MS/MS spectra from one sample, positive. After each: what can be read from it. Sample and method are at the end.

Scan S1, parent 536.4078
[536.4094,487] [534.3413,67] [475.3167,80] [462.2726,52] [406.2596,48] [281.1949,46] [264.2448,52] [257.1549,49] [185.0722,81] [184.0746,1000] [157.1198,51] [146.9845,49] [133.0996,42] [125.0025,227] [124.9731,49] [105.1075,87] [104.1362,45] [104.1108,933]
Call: Best ion formula, uncertain: C28H59NO6P+. This scan alone may not settle the call. Observed at 6.8 min.
Fragment ions: 146.9845 = C4H4O4P+ | 536.4094 = precursor

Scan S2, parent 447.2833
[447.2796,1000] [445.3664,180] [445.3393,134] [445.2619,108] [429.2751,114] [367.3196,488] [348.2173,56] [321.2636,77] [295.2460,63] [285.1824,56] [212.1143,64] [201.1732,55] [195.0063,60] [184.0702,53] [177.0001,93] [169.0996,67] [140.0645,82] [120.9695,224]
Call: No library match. No formula scored well. Precursor loses H2O to 429.2751, HPO3 to 367.3196. Observed at 7.6 min.

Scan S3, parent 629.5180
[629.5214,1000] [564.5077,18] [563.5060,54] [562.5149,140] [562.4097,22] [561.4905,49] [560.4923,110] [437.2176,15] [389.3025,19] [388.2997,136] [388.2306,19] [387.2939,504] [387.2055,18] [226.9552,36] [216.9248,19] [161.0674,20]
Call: Best ion formula, uncertain: C38H70NaO5+. This scan alone may not settle the call. Observed at 9.6 min.

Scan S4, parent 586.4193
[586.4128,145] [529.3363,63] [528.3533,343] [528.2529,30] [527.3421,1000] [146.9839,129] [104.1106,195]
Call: The ion is C30H62NNaO6P+. Observed at 7.3 min.

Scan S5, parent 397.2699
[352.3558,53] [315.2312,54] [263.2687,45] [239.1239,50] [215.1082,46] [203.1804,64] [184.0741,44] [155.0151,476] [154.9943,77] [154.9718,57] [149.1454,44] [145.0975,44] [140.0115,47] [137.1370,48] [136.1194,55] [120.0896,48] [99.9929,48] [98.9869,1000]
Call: Best ion formula, uncertain: C26H37O3+. Possibly formed in the source. Much of the strong signal is not assigned to this ion. Observed at 6.8 min.

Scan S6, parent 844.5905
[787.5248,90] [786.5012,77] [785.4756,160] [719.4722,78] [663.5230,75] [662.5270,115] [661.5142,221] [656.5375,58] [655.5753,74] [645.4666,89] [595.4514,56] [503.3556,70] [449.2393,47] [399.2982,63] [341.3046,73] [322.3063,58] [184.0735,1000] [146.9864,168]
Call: Best ion formula, uncertain: C47H84NNaO8P+. This ion alone may not settle the call. Observed at 8.2 min.
Fragment ions: 146.9864 = C4H4O4P+ | 322.3063 = C19H41NNaO+ | 341.3046 = C21H41O3+ | 399.2982 = C21H45NaO3P+ | 786.5012 = C43H74NNaO8P+ loss of C4H10 | 787.5248 = C44H77NaO8P+ loss of C3H7N

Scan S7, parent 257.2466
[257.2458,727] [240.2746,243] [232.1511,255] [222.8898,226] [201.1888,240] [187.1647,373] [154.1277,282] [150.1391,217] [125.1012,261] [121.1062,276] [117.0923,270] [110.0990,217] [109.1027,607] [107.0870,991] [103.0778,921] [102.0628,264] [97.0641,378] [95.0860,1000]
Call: A weak lead: FA 15:0 methyl ester, C16H32O2, [M+H]+. Observed at 7.5 min.

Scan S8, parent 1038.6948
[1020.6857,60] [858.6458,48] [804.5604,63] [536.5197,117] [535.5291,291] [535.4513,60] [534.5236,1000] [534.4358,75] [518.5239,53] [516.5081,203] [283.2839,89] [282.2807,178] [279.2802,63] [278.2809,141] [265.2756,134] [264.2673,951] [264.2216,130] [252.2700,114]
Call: Best ion formula, uncertain: C53H100NO18+. Much of the strong signal is not assigned to this ion. Observed at 8.4 min.

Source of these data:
Source given for the study: animalia
Acquired on: maXis
Preparation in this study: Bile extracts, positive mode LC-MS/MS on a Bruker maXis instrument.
Method: positive mode LC-MS/MS, maXis
Material: bile
Title: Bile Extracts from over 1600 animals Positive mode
Keywords: Bile Acids, Animals, Bile Salts
MassIVE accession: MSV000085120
